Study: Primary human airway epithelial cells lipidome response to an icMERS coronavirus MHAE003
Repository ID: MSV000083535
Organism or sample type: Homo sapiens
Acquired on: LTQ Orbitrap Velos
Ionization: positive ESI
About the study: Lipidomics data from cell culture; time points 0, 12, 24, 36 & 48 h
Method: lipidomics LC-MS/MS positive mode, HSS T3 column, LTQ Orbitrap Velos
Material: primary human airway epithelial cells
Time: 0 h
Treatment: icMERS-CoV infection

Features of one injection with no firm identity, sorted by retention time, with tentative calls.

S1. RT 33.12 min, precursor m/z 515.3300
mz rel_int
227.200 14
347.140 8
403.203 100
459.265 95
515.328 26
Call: Ion formula probably C31H48O4P+. This scan alone may not settle the call.

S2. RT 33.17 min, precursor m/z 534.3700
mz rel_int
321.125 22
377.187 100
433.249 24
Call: Candidate ion formulas, none certain: C31H53NO4P+ 0.33.

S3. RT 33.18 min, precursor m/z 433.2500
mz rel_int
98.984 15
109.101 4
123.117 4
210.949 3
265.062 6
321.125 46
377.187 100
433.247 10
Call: Precursor loses C4H8 to 377.187. C25H38O4P+; most likely C25H37O4P as [M+H]+. No structure assigned.

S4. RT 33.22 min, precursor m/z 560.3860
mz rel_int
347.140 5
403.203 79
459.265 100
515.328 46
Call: Precursor loses C2H7N to 515.328. Candidate ion formulas, none certain: C33H55NO4P+ 0.16.

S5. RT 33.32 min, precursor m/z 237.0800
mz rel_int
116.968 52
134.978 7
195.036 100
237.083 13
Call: Ion formula probably C10H13N4OS+. This scan alone may not settle the call. Much of the strong signal is not assigned to this ion.

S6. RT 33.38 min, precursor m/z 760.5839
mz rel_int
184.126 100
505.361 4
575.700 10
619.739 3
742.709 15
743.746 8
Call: Tentatively the lipid PC 34:1 (C42H82NO8P, [M+H]+).

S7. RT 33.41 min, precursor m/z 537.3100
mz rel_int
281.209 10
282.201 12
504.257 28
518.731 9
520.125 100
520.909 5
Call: Likely siloxane background ion. This scan alone may not settle the call.

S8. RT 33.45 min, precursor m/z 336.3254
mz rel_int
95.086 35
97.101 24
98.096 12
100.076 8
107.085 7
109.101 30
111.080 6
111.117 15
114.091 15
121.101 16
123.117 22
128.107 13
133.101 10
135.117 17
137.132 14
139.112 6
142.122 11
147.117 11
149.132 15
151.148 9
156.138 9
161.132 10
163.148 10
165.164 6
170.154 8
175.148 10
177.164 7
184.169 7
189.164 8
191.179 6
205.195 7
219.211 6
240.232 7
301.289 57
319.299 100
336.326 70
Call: Precursor loses NH3 to 319.299, H2O + NH3 to 301.289. Tentatively the lipid FA 22:2 amide (C22H41NO, [M+H]+).

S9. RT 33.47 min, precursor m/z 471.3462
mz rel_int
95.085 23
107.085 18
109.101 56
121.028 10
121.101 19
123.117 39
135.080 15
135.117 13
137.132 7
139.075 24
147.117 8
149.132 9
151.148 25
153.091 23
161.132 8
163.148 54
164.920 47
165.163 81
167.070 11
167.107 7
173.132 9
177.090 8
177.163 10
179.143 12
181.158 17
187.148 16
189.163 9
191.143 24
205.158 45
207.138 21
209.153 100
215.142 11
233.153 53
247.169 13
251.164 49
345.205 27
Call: C30H47O4+; most likely C30H46O4 as [M+H]+. No structure assigned.

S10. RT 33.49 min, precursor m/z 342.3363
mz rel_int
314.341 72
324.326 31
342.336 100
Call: Precursor loses H2O to 324.326, CO to 314.341. C21H44NO2+; most likely C21H43NO2 as [M+H]+. No structure assigned.

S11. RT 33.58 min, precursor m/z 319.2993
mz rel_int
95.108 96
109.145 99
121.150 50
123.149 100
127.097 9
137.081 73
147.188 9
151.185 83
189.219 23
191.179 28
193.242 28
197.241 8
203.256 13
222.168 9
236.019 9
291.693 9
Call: The ion is C22H39O+. This scan alone may not settle the call. Much of the strong signal is not assigned to this ion.

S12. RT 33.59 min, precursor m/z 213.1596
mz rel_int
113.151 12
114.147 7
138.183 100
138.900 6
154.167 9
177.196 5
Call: The ion is C11H21N2O2+. This scan alone may not settle the call. Much of the strong signal is not assigned to this ion.

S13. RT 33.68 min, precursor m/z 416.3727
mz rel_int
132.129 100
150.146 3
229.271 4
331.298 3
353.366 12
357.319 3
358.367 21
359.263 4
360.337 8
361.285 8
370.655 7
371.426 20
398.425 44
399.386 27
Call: Ion formula probably C24H50NO4+.

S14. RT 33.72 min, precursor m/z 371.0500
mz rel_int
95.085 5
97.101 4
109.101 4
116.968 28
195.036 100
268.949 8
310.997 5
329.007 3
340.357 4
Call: Small ions: 95.085 C7H11+. Candidate ion formulas, none certain: C15H16FN2O4S2+ 0.33.

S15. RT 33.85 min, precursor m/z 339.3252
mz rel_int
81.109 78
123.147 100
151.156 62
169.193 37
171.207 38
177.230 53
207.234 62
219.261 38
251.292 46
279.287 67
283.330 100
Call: Ion formula probably C22H43O2+. Much of the strong signal is not assigned to this ion.

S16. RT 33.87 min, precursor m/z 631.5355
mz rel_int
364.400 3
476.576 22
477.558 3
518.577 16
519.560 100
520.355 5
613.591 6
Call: Likely inorganic or metal-containing ion.
